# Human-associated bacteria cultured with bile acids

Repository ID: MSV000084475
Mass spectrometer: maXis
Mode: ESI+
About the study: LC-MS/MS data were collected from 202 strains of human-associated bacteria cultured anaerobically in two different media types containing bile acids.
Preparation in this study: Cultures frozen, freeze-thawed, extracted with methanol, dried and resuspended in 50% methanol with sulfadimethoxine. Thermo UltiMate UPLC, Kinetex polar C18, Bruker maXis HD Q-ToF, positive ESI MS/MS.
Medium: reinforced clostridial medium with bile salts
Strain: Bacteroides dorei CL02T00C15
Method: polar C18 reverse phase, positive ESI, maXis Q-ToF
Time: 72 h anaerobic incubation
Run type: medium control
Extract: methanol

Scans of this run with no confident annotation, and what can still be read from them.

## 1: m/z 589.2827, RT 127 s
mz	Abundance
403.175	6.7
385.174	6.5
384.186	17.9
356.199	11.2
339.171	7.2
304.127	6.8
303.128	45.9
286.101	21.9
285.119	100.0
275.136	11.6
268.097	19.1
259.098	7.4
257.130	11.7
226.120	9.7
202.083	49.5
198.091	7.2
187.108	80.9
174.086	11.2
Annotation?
Tentative composition C24H41N6O11+. The call may need more than this one scan. Confidence 0.54.
Assigned peaks: 303.128 = C10H23O10+; 275.136 = C10H19N4O5+; 268.097 = C16H14NO3+; 257.130 = C15H17N2O2+; 202.083 = C7H12N3O4+; 198.091 = C13H12NO+; 187.108 = C8H15N2O3+

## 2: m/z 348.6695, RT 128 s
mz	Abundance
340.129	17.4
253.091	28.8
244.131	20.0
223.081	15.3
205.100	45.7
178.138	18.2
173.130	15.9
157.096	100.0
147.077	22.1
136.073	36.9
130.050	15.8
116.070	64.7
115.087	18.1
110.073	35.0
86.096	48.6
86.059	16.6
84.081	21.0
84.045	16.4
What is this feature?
Small ions: 130.050 C5H8NO3+, 116.070 C5H10NO2+, 115.087 C5H11N2O+, 86.096 C5H12N+, 84.081 C5H10N+, 84.045 C4H6NO+. Possible markers: 86.096 (leucine or isoleucine immonium), 84.081 (lysine or pipecolate immonium), 84.045 (glutamate or glutamine fragment). Formula: undetermined. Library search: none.

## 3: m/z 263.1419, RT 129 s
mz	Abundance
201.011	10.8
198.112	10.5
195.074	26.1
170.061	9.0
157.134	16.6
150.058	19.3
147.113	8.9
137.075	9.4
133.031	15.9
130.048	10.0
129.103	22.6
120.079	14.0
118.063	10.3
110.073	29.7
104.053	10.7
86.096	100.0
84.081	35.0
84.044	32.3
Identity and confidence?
Tentatively H-Ile-Met-OH, CCC(C)C(N)C(=O)NC(CCSC)C(=O)O or a related isomer (C11H22N2O3S, [M+H]+). Likely class: Carboxylic acids and derivatives. Confidence 0.58.
Possible structures for C11H22N2O3S [M+H]+ (probability): H-Ile-Met-OH, CCC(C)C(N)C(=O)NC(CCSC)C(=O)O: 9%; methionylisoleucine, CCC(C)C(NC(=O)C(N)CCSC)C(=O)O: 4%; Leu-met, CSCCC(NC(=O)C(N)CC(C)C)C(=O)O: 4%; none of these: 83%
Assigned peaks: 198.112 = C10H16NO3+ loss of CH7NS; 157.134 = C8H17N2O+; 150.058 = C5H12NO2S+; 147.113 = C6H15N2O2+; 137.075 = C4H13N2OS+; 133.031 = C5H9O2S+; 104.053 = C4H10NS+; 86.096 = C5H12N+; 84.081 = C5H10N+; 84.044 = C4H6NO+

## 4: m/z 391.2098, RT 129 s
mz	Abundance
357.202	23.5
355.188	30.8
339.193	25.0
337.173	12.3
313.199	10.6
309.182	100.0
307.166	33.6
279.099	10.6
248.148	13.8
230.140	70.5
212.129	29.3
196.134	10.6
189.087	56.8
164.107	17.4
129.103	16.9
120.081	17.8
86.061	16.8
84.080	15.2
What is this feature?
Tentative composition C17H31N2O8+. A better scan would help confirm this. Confidence 0.60.
Assigned peaks: 355.188 = C17H27N2O6+ loss of 2 H2O; 309.182 = C16H25N2O4+ loss of CH6O4; 307.166 = C16H23N2O4+ loss of CH8O4; 248.148 = C11H22NO5+; 230.140 = C11H20NO4+; 196.134 = C11H18NO2+; 189.087 = C7H13N2O4+; 164.107 = C10H14NO+; 129.103 = C6H13N2O+; 120.081 = C8H10N+; 84.080 = C5H10N+

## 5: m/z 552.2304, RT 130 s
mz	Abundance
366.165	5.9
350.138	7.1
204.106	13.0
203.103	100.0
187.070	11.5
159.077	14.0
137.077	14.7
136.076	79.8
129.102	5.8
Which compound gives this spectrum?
Tentatively CC(NC(=O)C(N)CC(=O)O)C(=O)NC(Cc1ccc(O)cc1)C(=O)N1CCCC1C(=O)NC(CO)C(=O)O or a related isomer (C24H33N5O10, [M+H]+). Confidence 0.52.
Possible structures for C24H33N5O10 [M+H]+ (probability): CC(NC(=O)C(N)CC(=O)O)C(=O)NC(Cc1ccc(O)cc1)C(=O)N1CCCC1C(=O)NC(CO)C(=O)O: 52%; none of these: 48%
Assigned peaks: 366.165 = C17H24N3O6+; 350.138 = C21H20NO4+; 203.103 = C8H15N2O4+; 159.077 = C6H11N2O3+; 136.076 = C8H10NO+; 129.102 = C6H13N2O+

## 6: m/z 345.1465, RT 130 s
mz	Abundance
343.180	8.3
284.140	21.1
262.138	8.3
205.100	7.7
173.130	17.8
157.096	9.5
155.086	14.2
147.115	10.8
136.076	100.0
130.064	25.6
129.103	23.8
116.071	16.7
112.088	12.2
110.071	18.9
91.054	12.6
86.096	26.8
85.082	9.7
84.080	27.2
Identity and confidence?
Tentatively Tyr-Tyr, NC(Cc1ccc(O)cc1)C(=O)NC(Cc1ccc(O)cc1)C(=O)O or a related isomer (C18H20N2O5, [M+H]+). A better scan would help confirm this. Confidence 0.56.
Possible structures for C18H20N2O5 [M+H]+ (probability): Tyr-Tyr, NC(Cc1ccc(O)cc1)C(=O)NC(Cc1ccc(O)cc1)C(=O)O: 26%; none of these: 74%
Assigned peaks: 205.100 = C16H13+; 155.086 = C12H11+; 136.076 = C8H10NO+; 130.064 = C9H8N+; 129.103 = C6H13N2O+; 116.071 = C5H10NO2+; 91.054 = C7H7+; 86.096 = C5H12N+; 84.080 = C5H10N+

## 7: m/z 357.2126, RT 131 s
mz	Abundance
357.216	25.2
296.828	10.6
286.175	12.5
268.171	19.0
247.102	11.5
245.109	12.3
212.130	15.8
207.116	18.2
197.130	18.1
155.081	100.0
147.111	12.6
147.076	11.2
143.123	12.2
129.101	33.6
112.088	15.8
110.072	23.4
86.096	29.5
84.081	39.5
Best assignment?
Tentative composition C16H29N4O5+. A better scan would help confirm this. Confidence 0.81.
Assigned peaks: 357.216 = C16H29N4O5+ (precursor); 286.175 = C13H24N3O4+ loss of C3H5NO; 212.130 = C14H16N2+•; 197.130 = C10H17N2O2+; 155.081 = C7H11N2O2+; 147.076 = C5H11N2O3+; 110.072 = C5H8N3+; 86.096 = C5H12N+; 84.081 = C5H10N+

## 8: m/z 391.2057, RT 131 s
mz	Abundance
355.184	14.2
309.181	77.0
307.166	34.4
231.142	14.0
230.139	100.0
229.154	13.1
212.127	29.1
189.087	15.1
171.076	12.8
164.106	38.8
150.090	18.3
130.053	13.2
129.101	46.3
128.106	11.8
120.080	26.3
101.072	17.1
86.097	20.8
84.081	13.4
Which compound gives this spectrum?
Tentative composition C17H31N2O8+. A better scan would help confirm this. Confidence 0.61.
Assigned peaks: 309.181 = C16H25N2O4+ loss of CH6O4; 307.166 = C16H23N2O4+ loss of CH8O4; 230.139 = C11H20NO4+; 229.154 = C11H21N2O3+; 212.127 = C11H18NO3+; 189.087 = C7H13N2O4+; 171.076 = C7H11N2O3+; 164.106 = C10H14NO+; 130.053 = C8H6N2+•; 129.101 = C6H13N2O+; 120.080 = C8H10N+; 101.072 = C4H9N2O+; 86.097 = C5H12N+; 84.081 = C5H10N+
